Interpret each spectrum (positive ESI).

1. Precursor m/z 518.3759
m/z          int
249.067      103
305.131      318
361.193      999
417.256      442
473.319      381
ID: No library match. Tentative formulas, best first: C31H53NO3P+ (83% of fragment height). Precursor loses C2H7N to 473.319. Retention 10.7 min.

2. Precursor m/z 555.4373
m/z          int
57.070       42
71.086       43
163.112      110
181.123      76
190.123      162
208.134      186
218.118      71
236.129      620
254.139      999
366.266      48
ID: Main product ions: 254.139 C13H20NO4+, 236.129 C13H18NO3+, 208.134 C12H18NO2+, 190.123 C12H16NO+, 181.123 C11H17O2+, 163.112 C11H15O+. Best ion formula, uncertain: C31H59N2O6+. Estimated probability 0.57. Retention 10.7 min.

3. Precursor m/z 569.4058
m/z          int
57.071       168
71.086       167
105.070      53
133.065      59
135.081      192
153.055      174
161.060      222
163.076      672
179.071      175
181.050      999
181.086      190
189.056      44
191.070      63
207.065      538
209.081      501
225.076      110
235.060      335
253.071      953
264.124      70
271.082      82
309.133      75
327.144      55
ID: Best ion formula, uncertain: C32H57O8+. Another ion of the same compound would help confirm this. Estimated probability 0.76. Retention 10.6 min.

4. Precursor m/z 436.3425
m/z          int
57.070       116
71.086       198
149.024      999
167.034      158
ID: Fragments: 167.034 C8H7O4+, 149.024 C8H5O3+, 71.086 C5H11+, 57.070 C4H9+. Ion C26H46NO4+, likely [M+NH4]+ of C26H42O4; structure open. Class: Benzene and substituted derivatives. Estimated probability 0.93. Retention 10.7 min.
Possible structures for C26H42O4 [M+NH4]+ (probability): Dinonyl phthalate, CCCCCCCCCOC(=O)c1ccccc1C(=O)OCCCCCCCCC (0.11); Octyl decyl phthalate, CCCCCCCCCCOC(=O)c1ccccc1C(=O)OCCCCCCCC (0.05); 1-O-heptyl 2-O-undecyl benzene-1,2-dicarboxylate, CCCCCCCCCCCOC(=O)c1ccccc1C(=O)OCCCCCCC (0.04); bis(2-ethylheptyl) benzene-1,2-dicarboxylate, CCCCCC(CC)COC(=O)c1ccccc1C(=O)OCC(CC)CCCCC (0.03); other (0.77)

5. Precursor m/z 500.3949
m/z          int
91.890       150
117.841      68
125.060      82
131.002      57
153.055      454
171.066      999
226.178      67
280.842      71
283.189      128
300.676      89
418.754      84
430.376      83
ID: Ion C28H54NO6+, likely [M+NH4]+ of C28H50O6; structure open. This scan alone may not settle the call. Estimated probability 0.87. Retention 10.7 min.

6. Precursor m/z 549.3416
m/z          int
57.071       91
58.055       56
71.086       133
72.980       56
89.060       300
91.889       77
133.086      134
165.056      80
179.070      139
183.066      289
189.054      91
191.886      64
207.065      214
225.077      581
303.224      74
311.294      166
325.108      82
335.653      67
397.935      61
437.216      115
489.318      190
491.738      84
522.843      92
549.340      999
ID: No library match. No confident formula. Low-mass fragments fit 133.086 C6H13O3+, 89.060 C4H9O2+, 71.086 C5H11+. Retention 10.6 min.

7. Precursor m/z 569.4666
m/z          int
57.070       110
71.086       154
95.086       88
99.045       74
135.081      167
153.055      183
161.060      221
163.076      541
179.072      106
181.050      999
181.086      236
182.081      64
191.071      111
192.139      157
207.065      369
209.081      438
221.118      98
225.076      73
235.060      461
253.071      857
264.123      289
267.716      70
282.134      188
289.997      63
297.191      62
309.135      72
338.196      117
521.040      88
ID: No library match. No confident formula. Low-mass fragments fit 153.055 C8H9O3+, 135.081 C9H11O+, 71.086 C5H11+. Retention 10.6 min.

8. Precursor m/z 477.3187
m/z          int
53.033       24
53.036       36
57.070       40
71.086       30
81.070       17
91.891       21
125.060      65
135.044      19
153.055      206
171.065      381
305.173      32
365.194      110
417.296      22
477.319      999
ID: Best ion formula, uncertain: C26H46NaO6+. Estimated probability 0.69. Retention 10.7 min.

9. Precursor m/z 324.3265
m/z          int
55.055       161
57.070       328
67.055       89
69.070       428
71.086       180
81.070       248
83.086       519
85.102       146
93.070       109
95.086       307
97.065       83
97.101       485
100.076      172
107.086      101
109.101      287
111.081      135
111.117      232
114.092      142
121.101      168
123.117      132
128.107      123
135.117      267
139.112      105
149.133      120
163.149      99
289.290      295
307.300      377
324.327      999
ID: Fragment formulas: 97.101 C7H13+, 83.086 C6H11+, 69.070 C5H9+. Likely the lipid FA 21:1 amide (C21H41NO, [M+H]+). Estimated probability 0.75. Retention 10.5 min.

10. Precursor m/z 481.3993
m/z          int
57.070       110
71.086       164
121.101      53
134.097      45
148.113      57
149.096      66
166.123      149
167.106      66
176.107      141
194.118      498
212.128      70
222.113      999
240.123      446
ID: Main product ions: 222.113 C12H16NO3+, 194.118 C11H16NO2+. Ion C28H53N2O4+, likely [M+NH4]+ of C28H49NO4; structure open. Estimated probability 0.79. Retention 10.8 min.

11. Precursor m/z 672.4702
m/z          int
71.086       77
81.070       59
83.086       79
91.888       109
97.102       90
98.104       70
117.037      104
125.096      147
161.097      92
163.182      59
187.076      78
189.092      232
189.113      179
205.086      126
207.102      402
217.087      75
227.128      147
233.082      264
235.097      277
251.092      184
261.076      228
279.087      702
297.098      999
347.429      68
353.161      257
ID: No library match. No confident formula. Low-mass fragments fit 125.096 C8H13O+, 97.102 C7H13+, 83.086 C6H11+. Retention 10.6 min.

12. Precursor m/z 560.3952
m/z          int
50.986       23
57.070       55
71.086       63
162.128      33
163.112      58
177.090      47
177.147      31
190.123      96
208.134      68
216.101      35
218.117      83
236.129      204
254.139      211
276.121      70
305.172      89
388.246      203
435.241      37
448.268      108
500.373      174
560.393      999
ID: Fragments: 388.246 C21H35NNaO4+, 254.139 C13H20NO4+, 236.129 C13H18NO3+. Best ion formula, uncertain: C31H55NNaO6+. Estimated probability 0.66. Retention 10.7 min.

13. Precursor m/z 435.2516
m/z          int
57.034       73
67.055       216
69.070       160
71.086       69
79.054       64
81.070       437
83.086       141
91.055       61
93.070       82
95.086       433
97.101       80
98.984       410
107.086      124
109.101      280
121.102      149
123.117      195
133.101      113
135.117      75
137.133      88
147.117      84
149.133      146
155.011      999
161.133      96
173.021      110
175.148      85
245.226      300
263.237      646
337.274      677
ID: Fragment formulas: 337.274 C21H37O3+, 263.237 C18H31O+, 155.011 C3H8O5P+, 98.984 H4O4P+, 95.086 C7H11+, 81.070 C6H9+. A weak lead: LPA 18:2, C21H39O7P, [M+H]+. Estimated probability 0.51. Retention 10.5 min.

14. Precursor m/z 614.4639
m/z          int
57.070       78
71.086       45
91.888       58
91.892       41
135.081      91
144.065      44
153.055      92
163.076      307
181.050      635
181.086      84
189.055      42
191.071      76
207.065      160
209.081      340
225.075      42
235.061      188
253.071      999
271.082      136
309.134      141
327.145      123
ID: Fragment formulas: 253.071 C12H13O6+, 235.061 C12H11O5+, 209.081 C11H13O4+, 207.065 C11H11O4+, 181.050 C9H9O4+, 163.076 C10H11O2+. Best ion formula, uncertain: C34H64NO8+. Estimated probability 0.53. Retention 10.6 min.
Possible structures for C34H60O8 [M+NH4]+ (probability): CCCCC(CC)COC(=O)C1CC(C(=O)OCC(CC)CCCC)C(C(=O)OCC(CC)CCCC)CC1C(=O)O (0.07); 4,5-bis(dodecoxycarbonyl)cyclohexane-1,2-dicarboxylic acid, CCCCCCCCCCCCOC(=O)C1CC(C(=O)O)C(C(=O)O)CC1C(=O)OCCCCCCCCCCCC (0.04); CC(C)CCCOC(=O)C1CC(C(=O)OCCCC(C)C)C(C(=O)OCCCC(C)C)CC1C(=O)OCCCC(C)C (0.03); CC(C)CCCCCCCCCOC(=O)C1CC(C(=O)O)C(C(=O)O)CC1C(=O)OCCCCCCCCCC(C)C (0.03); other (0.83)

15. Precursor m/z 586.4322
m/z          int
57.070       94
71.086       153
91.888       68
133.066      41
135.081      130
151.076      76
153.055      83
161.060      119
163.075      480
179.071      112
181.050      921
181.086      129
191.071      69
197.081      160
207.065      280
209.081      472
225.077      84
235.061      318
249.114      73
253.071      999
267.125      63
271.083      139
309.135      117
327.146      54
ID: Fragments: 253.071 C12H13O6+, 181.050 C9H9O4+. Ion C32H60NO8+, likely [M+NH4]+ of C32H56O8; structure open. Estimated probability 0.78. Retention 10.6 min.

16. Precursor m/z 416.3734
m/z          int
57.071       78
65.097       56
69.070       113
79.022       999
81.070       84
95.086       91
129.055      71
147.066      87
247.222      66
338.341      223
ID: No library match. No confident formula. Low-mass fragments fit 147.066 C6H11O4+, 95.086 C7H11+, 69.070 C5H9+. Retention 10.7 min.

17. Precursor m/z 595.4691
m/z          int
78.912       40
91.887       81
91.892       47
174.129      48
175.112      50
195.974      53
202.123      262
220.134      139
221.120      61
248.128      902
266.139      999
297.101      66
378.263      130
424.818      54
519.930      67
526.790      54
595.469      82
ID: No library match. Tentative formulas, best first: C34H63N2O6+ (68% of fragment height). If C34H63N2O6+: peaks explained: 266.139 C14H20NO4+, 248.128 C14H18NO3+, 220.134 C13H18NO2+, 202.123 C13H16NO+. Retention 10.8 min.

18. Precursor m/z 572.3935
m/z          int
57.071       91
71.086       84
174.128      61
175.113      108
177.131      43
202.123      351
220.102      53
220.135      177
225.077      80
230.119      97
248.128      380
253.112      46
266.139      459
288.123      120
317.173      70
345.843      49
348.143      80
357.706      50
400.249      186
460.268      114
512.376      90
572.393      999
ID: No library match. No confident formula. Low-mass fragments fit 174.128 C12H16N+, 71.086 C5H11+. Retention 10.8 min.

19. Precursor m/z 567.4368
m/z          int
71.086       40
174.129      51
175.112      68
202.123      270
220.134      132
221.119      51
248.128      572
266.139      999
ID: Fragments: 266.139 C14H20NO4+, 248.128 C14H18NO3+, 220.134 C13H18NO2+, 202.123 C13H16NO+. Best ion formula, uncertain: C32H59N2O6+. Estimated probability 0.66. Retention 10.8 min.

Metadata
Organism or sample type: Mus musculus
MS platform: Q Exactive
Preparation in this study: Microflow LC on a Q Exactive.
Study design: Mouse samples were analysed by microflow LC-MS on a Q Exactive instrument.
Sample metadata: method: microflow LC, Q Exactive
Study: 07192021 samples QE data
Tags: mouse
